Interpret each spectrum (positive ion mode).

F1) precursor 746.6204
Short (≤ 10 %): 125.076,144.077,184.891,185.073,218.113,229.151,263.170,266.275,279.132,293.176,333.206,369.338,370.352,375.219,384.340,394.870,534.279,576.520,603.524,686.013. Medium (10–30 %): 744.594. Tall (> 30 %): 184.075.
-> Best ion formula, uncertain: C41H85N3O6P+. Retention 8.4 min.
Annotated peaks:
144.077 C5H10N3O2+
370.352 C26H44N+

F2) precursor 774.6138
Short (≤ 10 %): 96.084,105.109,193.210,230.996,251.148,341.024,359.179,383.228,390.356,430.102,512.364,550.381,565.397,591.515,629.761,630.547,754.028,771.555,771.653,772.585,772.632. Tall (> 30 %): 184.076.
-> Best ion formula, uncertain: C42H85N3O7P+. Retention 8.4 min.

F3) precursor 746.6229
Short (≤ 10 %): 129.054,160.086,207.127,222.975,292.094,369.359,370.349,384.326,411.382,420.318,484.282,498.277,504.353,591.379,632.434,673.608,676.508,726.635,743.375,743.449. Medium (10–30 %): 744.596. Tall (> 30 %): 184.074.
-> Best ion formula, uncertain: C41H85N3O6P+. Retention 8.3 min.
Annotated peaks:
160.086 C9H10N3+

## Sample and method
Organism: Homo sapiens
Mass spectrometer: maXis
Study design: Cultures of human cells and their media were analysed by LC-MS on a maXis instrument.
Preparation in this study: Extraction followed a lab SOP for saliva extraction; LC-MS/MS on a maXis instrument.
Material: cell culture
Method: maXis
Title: Human cell cultures
